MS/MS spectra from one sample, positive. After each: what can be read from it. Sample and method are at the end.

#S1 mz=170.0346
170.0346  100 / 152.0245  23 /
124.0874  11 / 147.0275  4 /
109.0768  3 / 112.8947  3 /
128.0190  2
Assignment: Neutral losses: H2O to 152.0245. No formula scored well. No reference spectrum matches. RT 0.3 min.

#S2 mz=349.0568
137.0463  100 (C5H5N4O+) / 136.0612  48 (C4H10NO4+) /
137.0247  6 (C7H5O3+) / 97.0246  5 /
138.0484  4 / 145.0659  3 /
176.0571  3 / 215.0565  3 /
177.0723  3 / 261.0256  3
Assignment: Tentatively Inosine-5'-monophosphate, O=c1nc[nH]c2c1ncn2C1OC(COP(=O)(O)O)C(O)C1O (C10H13N4O8P, [M+H]+). (p = 0.65). RT 0.4 min.
Candidates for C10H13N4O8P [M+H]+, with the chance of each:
- Inosine-5'-monophosphate, O=c1nc[nH]c2c1ncn2C1OC(COP(=O)(O)O)C(O)C1O 0.65
- not listed 0.35

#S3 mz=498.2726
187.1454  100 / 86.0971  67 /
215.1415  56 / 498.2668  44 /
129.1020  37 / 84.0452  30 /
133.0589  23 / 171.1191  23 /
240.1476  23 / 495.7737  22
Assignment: By mass alone: 86.0971 C5H12N+, 84.0452 C4H6NO+. Often a marker: 86.0971 (leucine or isoleucine immonium), 84.0452 (glutamate or glutamine fragment); isomers are possible. No formula scored well. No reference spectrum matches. RT 1.8 min.

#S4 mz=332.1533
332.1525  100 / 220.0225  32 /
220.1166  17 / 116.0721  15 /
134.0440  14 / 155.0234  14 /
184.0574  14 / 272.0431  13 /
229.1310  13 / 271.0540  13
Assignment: By mass alone: 116.0721 C5H10NO2+. No formula scored well. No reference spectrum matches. RT 2.5 min.

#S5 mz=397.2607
285.1346  100 (C14H21O6+) / 267.1235  80 (C14H19O5+) /
341.1991  53 (C18H29O6+) / 219.1761  36 (C15H23O+) /
149.0611  27 (C9H9O2+) / 163.1140  26 /
323.1866  20 (C18H27O5+) / 286.1388  12 /
268.1286  9 / 107.0506  5 (C7H7O+)
Assignment: Tentatively CC(C)(C)c1cc(CCC(=O)OCC(CO)(CO)CO)cc(C(C)(C)C)c1O or a related isomer (C22H36O6, [M+H]+). Likely class: Fatty Acyls. (p = 0.53). RT 3.2 min.
Candidates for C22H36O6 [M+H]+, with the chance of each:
- CC(C)(C)c1cc(CCC(=O)OCC(CO)(CO)CO)cc(C(C)(C)C)c1O 0.45
- not listed 0.55

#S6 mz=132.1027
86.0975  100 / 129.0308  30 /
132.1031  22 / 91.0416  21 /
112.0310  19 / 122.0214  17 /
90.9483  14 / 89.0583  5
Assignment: C6H14NO2+; most likely C6H13NO2 as [M+H]+. No structure assigned. RT 3.9 min.

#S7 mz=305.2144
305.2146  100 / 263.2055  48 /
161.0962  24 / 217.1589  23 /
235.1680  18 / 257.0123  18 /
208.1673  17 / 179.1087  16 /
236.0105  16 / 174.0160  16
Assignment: Neutral losses: C2H2O to 263.2055. No formula scored well. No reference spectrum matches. RT 4.3 min.

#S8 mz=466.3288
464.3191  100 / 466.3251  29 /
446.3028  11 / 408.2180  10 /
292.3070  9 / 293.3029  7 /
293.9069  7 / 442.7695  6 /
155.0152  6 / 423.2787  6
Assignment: Ion formula probably C23H49NO6P+. Much of the strong signal is not assigned to this ion. RT 4.4 min.

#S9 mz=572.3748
572.3741  100 (C30H55NO7P+ (precursor)) / 184.0766  77 (C12H10NO+) /
104.1069  25 (C5H14NO+) / 389.3157  9 /
554.3564  9 / 166.0516  8 (C8H8NO3+) /
505.8156  6 / 564.7036  6 /
421.2325  5 / 534.0317  5
Assignment: C30H55NO7P+; most likely C30H54NO7P as [M+H]+. No structure assigned. Likely class: Glycerophospholipids. (p = 0.77). RT 4.5 min.

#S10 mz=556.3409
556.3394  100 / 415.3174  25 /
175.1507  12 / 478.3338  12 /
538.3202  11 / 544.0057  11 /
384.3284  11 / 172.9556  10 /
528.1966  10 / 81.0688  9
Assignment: Ion formula probably C29H51NO7P+. RT 4.8 min.

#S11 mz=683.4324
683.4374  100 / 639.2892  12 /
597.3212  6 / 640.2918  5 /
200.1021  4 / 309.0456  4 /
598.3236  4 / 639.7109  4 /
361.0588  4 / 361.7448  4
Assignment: Ion formula probably C35H64NaO11+. Another ion of the same compound would help confirm this. RT 4.8 min.

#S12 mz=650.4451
184.0740  100 (C5H15NO4P+) / 650.4387  47 (C33H65NO9P+ (precursor)) /
185.0796  15 / 463.3491  7 /
496.3317  7 / 605.4078  7 /
565.1909  6 / 536.1823  6 /
169.0000  6 / 252.2705  5 (C17H34N+)
Assignment: A weak lead: PC 25:1;O, C33H64NO9P, [M+H]+. A better scan would help confirm this. (p = 0.65). RT 5.7 min.

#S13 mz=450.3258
450.3267  100 (C23H48NO5S+ (precursor)) / 138.0222  84 (C3H8NO3S+) /
198.0460  18 / 432.0240  11 /
343.2002  10 / 414.1651  10 /
110.0259  9 / 377.1105  8 /
120.0130  8 / 313.2076  8
Assignment: Ion formula probably C23H48NO5S+. (p = 0.53). RT 6.3 min.

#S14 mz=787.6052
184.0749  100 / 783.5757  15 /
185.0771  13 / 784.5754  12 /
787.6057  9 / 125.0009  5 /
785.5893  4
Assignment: Composition C44H85NO8P+; not identified further. Likely class: Glycerophospholipids. The selected precursor is its M+1 isotope peak. (p = 0.95). RT 6.3 min.

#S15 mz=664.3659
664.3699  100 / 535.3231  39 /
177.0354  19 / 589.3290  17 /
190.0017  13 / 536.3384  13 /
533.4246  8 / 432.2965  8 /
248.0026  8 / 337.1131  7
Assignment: Neutral losses: C5H7NO3 to 535.3231. No formula scored well. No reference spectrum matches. RT 6.3 min.

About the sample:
Source: Mus musculus
Mass spectrometer: maXis
Study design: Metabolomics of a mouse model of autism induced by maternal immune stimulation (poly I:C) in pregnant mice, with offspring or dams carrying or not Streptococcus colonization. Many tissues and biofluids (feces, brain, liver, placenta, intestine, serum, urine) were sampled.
Treatment: poly I:C, no Streptococcus
Material: fetal brain
Title: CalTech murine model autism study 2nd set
